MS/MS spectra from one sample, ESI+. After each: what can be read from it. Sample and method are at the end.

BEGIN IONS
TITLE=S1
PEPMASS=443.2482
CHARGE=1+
371.2294 2
312.2504 2
226.1051 2
177.1133 7
133.0860 56
133.0650 21 C9H9O+
131.0709 2
117.0915 4
102.0681 2
90.0635 2
89.0598 98 C4H9O2+
87.0447 11 C4H7O2+
80.9485 7
77.0403 2
73.0287 100 C3H5O2+
59.0496 27 C3H7O+
END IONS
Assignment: C19H39O11+; most likely C19H38O11 as [M+H]+. No structure assigned. Confidence 0.75. Eluted at 181 s.
Candidates for C19H38O11 [M+H]+, with the chance of each: O=COCCOCCOCCOCCOCCOCCOCCOCCOCCO (in silico) (17%); O=C(O)CCOCCOCCOCCOCCOCCOCCOCCOCCO (5%); not listed (78%)

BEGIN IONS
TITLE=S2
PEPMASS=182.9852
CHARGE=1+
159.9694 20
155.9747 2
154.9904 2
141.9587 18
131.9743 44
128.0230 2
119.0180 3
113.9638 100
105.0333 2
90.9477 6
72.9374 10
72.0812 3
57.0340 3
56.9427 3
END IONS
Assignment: Reads as inorganic or metal-containing ion. Confidence 0.80. Eluted at 182 s.

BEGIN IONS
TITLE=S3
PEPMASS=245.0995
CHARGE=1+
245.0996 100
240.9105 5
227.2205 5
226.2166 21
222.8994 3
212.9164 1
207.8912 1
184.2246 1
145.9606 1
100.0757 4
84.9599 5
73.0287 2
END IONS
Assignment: The ion is C9H18NaO6+. Another ion of the same compound would help confirm this. Eluted at 184 s.

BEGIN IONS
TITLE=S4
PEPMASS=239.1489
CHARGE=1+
239.1486 5 C10H23O6+ (precursor)
195.1229 10 C8H19O5+ (C2H4O lost)
177.1125 4
163.0755 5
151.0970 4
133.0860 37
107.0704 3
105.0335 5 C7H5O+
89.0598 100 C4H9O2+ from *CCOCCO
87.0443 2
73.0287 11 C3H5O2+
59.0496 4
END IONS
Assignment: Likely pentaethylene glycol, OCCOCCOCCOCCOCCO (C10H22O6, [M+H]+). Confidence 0.87. Eluted at 185 s.
Candidates for C10H22O6 [M+H]+, with the chance of each: pentaethylene glycol, OCCOCCOCCOCCOCCO (87%); not listed (13%)

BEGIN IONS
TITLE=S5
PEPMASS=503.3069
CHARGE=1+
487.9474 3
476.4202 3
472.8624 3
447.3458 3
292.7521 3
177.1113 18 C8H17O4+
153.9117 3
144.8934 3
133.0859 55
89.0598 100 C4H9O2+
87.0441 12 C4H7O2+
80.9481 10
76.8939 2
73.0288 13 C3H5O2+
END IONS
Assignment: [M+H]+ of C22H46O12; best candidate, uncertain: undecaethylene glycol, OCCOCCOCCOCCOCCOCCOCCOCCOCCOCCOCCO. Confidence 0.57. Eluted at 185 s.
Candidates for C22H46O12 [M+H]+, with the chance of each: undecaethylene glycol, OCCOCCOCCOCCOCCOCCOCCOCCOCCOCCOCCO (57%); not listed (43%)

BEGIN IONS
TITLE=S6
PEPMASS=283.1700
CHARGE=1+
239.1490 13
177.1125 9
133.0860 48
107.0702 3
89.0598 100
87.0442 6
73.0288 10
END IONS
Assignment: Fragments with one fitting formula: 89.0598 C4H9O2+, 87.0442 C4H7O2+, 73.0288 C3H5O2+. Commonly read as 89.0598 (polyethylene glycol unit), though other structures fit. Eluted at 186 s.

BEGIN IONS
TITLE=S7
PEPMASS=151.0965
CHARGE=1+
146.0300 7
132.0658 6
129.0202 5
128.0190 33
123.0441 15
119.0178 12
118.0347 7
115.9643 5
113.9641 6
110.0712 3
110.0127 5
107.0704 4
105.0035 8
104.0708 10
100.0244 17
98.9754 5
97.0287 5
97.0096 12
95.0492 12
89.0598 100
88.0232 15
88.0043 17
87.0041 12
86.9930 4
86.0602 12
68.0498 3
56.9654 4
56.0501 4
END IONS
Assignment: [M+H]+ of C6H14O4; best candidate, uncertain: Triethylene glycol, OCCOCCOCCO. Some main peaks are unassigned, so the spectrum may be mixed. Eluted at 186 s.

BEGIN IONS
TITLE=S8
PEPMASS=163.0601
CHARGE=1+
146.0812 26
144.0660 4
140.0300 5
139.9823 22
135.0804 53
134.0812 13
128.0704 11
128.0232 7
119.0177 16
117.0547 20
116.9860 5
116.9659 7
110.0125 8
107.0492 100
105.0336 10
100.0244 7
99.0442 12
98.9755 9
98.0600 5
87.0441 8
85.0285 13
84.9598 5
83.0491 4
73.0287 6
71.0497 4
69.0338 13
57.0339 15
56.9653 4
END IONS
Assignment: Ion formula probably C6H11O5+. Some main peaks are unassigned, so the spectrum may be mixed. Eluted at 187 s.

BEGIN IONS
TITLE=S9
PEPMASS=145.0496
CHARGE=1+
145.0496 27 C6H9O4+ (precursor)
127.0390 32 C6H7O3+ (H2O lost)
122.0193 54
121.9662 27
120.9810 3
109.0285 6 C6H5O2+ (2 H2O lost)
102.9703 7
99.0441 100 C5H7O2+ (CH2O2 lost)
97.0285 23 C5H5O2+ (CH4O2 lost)
97.0077 4
90.0196 8
87.0079 3
85.0397 8
85.0285 24 C4H5O2+ (C2H4O2 lost)
84.9598 29
83.0129 3
81.0337 12 C5H5O+ (CH2O2 + H2O lost)
81.0145 17
80.0158 3
72.0094 3
71.0495 27 C4H7O+ (C2H2O3 lost)
69.0339 15 C4H5O+ (C2H4O3 lost)
62.9296 5
60.0448 3
57.0340 7 C3H5O+ (C3H4O3 lost)
56.9653 4
55.0184 5 C3H3O+ (C3H6O3 lost)
53.0391 3
END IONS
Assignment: Ion formula probably C6H9O4+. Confidence 0.88. Eluted at 187 s.

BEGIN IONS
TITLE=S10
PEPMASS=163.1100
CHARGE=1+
163.1115 30 C11H15O+ (precursor)
146.0813 21
139.9823 16
136.0838 4
135.0804 56 C9H11O+ (C2H4 lost)
134.0812 9
128.0706 7
128.0228 6
127.0390 4
119.0178 13
117.0547 15
116.9857 5
116.9663 5
110.0127 6
107.0492 100 C7H7O+ (C4H8 lost)
105.0334 4
100.0244 5
99.0442 9
98.9755 6
98.0602 4
87.0442 7
85.0285 9
83.0494 4 C5H7O+ (C6H8 lost)
81.0338 3
73.0287 5
69.0338 10 C4H5O+ (C7H10 lost)
57.0340 13 C3H5O+
56.9653 5
END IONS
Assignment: C11H15O+; most likely C11H14O as [M+H]+. No structure assigned. Confidence 0.83. Eluted at 187 s.

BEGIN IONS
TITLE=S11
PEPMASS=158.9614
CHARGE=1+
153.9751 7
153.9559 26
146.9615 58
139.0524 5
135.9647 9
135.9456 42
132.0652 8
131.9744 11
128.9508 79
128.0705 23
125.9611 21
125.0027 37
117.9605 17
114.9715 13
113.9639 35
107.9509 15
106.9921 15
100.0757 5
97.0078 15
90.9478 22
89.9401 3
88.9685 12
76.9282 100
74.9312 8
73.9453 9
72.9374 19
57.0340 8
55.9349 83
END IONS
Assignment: Reads as inorganic or metal-containing ion. Confidence 0.80. Eluted at 188 s.

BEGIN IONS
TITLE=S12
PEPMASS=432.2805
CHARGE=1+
415.2540 11 C18H39O10+ (NH3 lost)
177.1123 16 C8H17O4+ from *CCOCCOCCOCCO
133.0860 60
119.0857 3
89.0598 100 C4H9O2+ from *CCOCCO
87.0443 6 C4H7O2+
END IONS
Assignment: Likely Nonaethylene glycol, OCCOCCOCCOCCOCCOCCOCCOCCOCCO (C18H38O10, [M+NH4]+). Class: Organooxygen compounds. Confidence 0.88. Eluted at 188 s.
Candidates for C18H38O10 [M+NH4]+, with the chance of each: Nonaethylene glycol, OCCOCCOCCOCCOCCOCCOCCOCCOCCO (88%); not listed (12%)

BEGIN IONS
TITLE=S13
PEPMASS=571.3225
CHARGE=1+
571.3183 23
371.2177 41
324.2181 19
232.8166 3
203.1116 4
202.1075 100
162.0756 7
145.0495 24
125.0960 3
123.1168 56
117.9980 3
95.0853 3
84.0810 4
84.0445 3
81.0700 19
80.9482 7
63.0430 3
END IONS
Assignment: Fragments with one fitting formula: 123.1168 C9H15+, 81.0700 C6H9+. Eluted at 190 s.

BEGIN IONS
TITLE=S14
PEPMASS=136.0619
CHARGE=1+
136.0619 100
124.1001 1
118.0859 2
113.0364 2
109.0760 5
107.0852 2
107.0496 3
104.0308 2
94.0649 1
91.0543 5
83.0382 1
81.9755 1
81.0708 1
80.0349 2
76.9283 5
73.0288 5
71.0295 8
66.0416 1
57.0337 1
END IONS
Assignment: The ion is C5H6N5+. This scan alone may not settle the call. Eluted at 190 s.

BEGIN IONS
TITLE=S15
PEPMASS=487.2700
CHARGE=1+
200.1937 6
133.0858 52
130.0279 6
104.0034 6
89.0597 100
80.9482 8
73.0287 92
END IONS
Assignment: Fragments with one fitting formula: 89.0597 C4H9O2+, 73.0287 C3H5O2+. Commonly read as 89.0597 (polyethylene glycol unit), though other structures fit. Eluted at 190 s.

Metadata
Mass spectrometer: Q Exactive
Run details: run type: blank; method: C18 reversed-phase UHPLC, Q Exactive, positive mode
Title: EMP 500 Metabolomics
